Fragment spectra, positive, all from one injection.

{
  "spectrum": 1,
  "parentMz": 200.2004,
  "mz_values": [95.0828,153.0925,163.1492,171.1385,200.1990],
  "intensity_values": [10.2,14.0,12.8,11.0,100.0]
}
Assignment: Composition C12H26NO+; not identified further. It comes off at 237 s.

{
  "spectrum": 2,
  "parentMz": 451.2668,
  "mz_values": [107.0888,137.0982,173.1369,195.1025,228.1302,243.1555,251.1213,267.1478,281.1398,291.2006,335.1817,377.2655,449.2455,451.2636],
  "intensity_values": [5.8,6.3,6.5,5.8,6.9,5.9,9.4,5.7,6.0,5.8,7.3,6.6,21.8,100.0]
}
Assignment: Precursor loses C2H2O3 to 377.2655. No confident formula. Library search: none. It comes off at 239 s.

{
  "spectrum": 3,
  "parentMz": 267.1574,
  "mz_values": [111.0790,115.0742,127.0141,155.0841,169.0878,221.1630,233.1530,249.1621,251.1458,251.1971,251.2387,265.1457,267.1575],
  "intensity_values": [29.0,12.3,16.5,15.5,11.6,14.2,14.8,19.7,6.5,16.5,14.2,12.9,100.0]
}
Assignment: Best ion formula, uncertain: C15H23O4+. This scan alone may not settle the call. It comes off at 240 s.

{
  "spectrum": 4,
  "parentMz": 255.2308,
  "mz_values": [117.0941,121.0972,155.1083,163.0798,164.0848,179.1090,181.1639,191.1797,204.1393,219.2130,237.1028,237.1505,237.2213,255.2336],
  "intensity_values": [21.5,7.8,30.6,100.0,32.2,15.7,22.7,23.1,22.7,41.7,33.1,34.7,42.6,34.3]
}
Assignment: Best ion formula, uncertain: C16H31O2+. Some main peaks are unassigned, so the spectrum may be mixed. It comes off at 241 s.

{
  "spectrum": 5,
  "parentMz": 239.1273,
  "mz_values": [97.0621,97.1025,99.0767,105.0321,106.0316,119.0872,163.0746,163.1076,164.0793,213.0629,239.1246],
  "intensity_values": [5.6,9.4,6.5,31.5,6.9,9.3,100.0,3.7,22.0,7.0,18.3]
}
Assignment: Candidate ion formulas, none certain: C13H19O4+ 0.42. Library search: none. It comes off at 244 s.

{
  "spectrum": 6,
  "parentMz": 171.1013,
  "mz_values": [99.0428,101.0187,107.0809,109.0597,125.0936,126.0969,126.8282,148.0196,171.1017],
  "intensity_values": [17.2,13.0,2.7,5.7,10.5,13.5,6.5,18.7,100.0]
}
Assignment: Likely formula C9H14O3 ([M+H]+, ion C9H15O3+). It comes off at 245 s.

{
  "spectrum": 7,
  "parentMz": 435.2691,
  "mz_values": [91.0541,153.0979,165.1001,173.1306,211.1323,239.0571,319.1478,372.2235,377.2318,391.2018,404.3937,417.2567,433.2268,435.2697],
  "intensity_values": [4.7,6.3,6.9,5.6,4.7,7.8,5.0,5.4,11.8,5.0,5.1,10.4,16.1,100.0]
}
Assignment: Precursor loses H2O to 417.2567. Low-mass fragments fit 91.0541 C7H7+. No confident formula. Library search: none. It comes off at 250 s.

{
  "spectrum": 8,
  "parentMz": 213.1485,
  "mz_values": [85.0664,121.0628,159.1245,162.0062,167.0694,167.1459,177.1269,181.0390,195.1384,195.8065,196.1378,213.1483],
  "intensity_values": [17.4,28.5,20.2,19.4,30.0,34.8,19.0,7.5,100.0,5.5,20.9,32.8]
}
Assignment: Likely formula C12H20O3 ([M+H]+, ion C12H21O3+). It comes off at 251 s.

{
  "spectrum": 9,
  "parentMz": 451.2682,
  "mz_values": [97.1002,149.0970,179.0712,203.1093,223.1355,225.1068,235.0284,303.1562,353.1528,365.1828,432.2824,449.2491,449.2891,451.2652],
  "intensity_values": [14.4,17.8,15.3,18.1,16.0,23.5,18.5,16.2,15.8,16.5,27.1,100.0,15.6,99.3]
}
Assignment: Low-mass fragments fit 149.0970 C10H13O+, 97.1002 C7H13+. No confident formula. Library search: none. It comes off at 253 s.

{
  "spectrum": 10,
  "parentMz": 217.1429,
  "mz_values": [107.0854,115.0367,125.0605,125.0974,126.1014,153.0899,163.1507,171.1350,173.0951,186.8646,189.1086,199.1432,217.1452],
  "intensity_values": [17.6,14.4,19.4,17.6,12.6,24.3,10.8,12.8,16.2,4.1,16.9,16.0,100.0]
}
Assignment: Candidate ion formulas, none certain: C11H21O4+ 0.12. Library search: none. It comes off at 257 s.

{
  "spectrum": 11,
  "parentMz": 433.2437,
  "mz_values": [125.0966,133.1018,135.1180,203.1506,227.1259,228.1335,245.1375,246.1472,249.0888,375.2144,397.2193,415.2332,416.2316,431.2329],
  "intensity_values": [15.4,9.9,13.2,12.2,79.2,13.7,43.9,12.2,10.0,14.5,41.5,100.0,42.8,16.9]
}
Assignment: Best ion formula, uncertain: C21H37O9+. It comes off at 259 s.
Annotated peaks: m/z 415.2332 C21H35O8+ (H2O lost); m/z 397.2193 C21H33O7+ (2 H2O lost); m/z 245.1375 C12H21O5+ (C9H16O4 lost); m/z 227.1259 C12H19O4+; m/z 133.1018 C10H13+; m/z 125.0966 C8H13O+

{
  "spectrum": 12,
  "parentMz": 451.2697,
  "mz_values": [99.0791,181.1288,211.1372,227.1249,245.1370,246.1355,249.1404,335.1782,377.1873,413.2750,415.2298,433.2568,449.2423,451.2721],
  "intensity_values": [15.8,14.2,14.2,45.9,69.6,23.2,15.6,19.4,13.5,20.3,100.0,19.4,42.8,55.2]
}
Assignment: Precursor loses H2O to 433.2568. No confident formula. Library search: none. It comes off at 260 s.

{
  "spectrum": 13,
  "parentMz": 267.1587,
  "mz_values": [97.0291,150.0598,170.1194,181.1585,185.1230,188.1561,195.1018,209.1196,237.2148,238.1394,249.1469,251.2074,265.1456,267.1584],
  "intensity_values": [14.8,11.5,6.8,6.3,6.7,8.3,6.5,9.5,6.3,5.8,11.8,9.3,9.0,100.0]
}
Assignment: Composition C15H23O4+; not identified further. It comes off at 265 s.

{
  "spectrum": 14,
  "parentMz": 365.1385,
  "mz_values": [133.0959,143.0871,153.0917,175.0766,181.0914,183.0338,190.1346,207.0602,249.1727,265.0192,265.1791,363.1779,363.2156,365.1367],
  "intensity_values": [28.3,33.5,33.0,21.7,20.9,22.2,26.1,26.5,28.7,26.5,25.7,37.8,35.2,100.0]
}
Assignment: Low-mass fragments fit 133.0959 C5H13N2O2+. No confident formula. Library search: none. It comes off at 266 s.

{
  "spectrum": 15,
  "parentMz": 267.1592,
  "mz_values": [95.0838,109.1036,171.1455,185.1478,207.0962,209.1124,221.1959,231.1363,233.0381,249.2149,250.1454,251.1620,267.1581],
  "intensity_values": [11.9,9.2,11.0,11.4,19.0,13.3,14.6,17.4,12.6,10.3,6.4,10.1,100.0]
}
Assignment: Best ion formula, uncertain: C15H23O4+. This scan alone may not settle the call. It comes off at 270 s.

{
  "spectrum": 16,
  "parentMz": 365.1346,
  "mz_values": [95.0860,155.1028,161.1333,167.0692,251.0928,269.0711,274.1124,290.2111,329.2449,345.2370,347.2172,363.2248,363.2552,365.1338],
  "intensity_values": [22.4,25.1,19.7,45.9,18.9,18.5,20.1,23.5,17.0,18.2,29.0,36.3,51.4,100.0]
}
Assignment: Low-mass fragments fit 161.1333 C12H17+, 95.0860 C7H11+. No confident formula. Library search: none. It comes off at 272 s.

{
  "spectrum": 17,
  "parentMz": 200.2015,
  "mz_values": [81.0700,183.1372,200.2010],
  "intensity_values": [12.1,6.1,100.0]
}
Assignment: Composition C12H26NO+; not identified further. This scan alone may not settle the call. Confidence 0.93. It comes off at 273 s.
Annotated peaks: m/z 200.2010 C12H26NO+ precursor; m/z 81.0700 C6H9+ (C6H17NO lost)

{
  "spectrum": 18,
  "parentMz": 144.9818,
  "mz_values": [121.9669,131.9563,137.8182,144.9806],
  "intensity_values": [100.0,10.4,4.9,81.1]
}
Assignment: Best ion formula, uncertain: C2H7ClO3P+. Some main peaks are unassigned, so the spectrum may be mixed. It comes off at 274 s.

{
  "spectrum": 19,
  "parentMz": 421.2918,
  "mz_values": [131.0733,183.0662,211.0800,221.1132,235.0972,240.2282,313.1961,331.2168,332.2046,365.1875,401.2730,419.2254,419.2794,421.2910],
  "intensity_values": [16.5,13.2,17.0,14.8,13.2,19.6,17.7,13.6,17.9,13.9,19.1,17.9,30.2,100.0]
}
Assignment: No confident formula. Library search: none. It comes off at 274 s.

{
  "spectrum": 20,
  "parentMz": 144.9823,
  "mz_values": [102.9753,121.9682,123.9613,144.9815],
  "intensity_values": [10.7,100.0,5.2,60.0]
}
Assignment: Best ion formula, uncertain: C5H2N2NaS+. This scan alone may not settle the call. Some main peaks are unassigned, so the spectrum may be mixed. It comes off at 284 s.

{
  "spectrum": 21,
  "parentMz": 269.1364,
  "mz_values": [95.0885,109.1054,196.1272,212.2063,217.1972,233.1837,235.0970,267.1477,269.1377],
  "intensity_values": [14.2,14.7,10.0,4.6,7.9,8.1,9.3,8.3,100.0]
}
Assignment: Best ion formula, uncertain: C14H21O5+. The call may need more than this one scan. It comes off at 291 s.

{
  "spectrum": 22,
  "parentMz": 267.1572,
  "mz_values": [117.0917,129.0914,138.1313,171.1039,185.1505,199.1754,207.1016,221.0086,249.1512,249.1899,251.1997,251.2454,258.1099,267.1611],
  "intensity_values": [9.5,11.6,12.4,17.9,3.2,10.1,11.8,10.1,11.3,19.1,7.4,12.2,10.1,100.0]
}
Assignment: Best ion formula, uncertain: C15H23O4+. This scan alone may not settle the call. It comes off at 294 s.

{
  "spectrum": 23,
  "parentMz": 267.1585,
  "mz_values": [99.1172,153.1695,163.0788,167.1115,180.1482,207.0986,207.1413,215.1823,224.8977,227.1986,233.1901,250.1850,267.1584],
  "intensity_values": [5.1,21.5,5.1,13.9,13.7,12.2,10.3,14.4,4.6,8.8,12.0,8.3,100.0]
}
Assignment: Best ion formula, uncertain: C15H23O4+. This scan alone may not settle the call. It comes off at 296 s.

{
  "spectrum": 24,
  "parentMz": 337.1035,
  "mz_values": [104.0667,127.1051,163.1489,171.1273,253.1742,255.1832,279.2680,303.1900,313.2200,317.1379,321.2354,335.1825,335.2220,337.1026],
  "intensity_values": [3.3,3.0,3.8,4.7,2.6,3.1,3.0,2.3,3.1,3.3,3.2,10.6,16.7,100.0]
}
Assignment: Best ion formula, uncertain: C18H18NaO5+. Another ion of the same compound would help confirm this. It comes off at 299 s.

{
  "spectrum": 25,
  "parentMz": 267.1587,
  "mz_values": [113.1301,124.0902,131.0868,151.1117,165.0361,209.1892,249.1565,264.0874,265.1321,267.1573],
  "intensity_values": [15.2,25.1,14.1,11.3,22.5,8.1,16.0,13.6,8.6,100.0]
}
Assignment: Best ion formula, uncertain: C15H23O4+. This scan alone may not settle the call. It comes off at 304 s.

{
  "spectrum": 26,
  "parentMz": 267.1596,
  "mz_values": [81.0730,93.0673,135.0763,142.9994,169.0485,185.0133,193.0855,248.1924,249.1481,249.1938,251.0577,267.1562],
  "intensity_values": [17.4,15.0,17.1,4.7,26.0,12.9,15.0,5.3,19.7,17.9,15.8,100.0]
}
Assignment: Best ion formula, uncertain: C15H23O4+. It comes off at 312 s.

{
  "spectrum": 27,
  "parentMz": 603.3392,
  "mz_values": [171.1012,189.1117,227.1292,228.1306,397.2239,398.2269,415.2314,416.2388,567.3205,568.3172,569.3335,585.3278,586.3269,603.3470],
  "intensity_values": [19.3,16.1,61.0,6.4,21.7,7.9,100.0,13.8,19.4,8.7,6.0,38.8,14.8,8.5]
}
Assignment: Best ion formula, uncertain: C30H51O12+. It comes off at 314 s.
Annotated peaks: m/z 585.3278 C30H49O11+ (H2O lost); m/z 415.2314 C21H35O8+ (C9H16O4 lost); m/z 397.2239 C21H33O7+; m/z 227.1292 C12H19O4+; m/z 189.1117 C9H17O4+; m/z 171.1012 C9H15O3+

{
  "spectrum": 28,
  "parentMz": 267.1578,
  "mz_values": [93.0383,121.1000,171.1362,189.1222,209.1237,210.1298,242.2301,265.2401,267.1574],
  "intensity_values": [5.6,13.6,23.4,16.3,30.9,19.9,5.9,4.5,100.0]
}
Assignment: Best ion formula, uncertain: C15H23O4+. This scan alone may not settle the call. It comes off at 316 s.

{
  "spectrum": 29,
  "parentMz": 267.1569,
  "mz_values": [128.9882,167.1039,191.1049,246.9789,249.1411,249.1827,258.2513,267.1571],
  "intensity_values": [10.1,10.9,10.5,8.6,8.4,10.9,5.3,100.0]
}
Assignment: Best ion formula, uncertain: C15H23O4+. This scan alone may not settle the call. It comes off at 320 s.

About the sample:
Acquired on: maXis
Run type: blank
Study: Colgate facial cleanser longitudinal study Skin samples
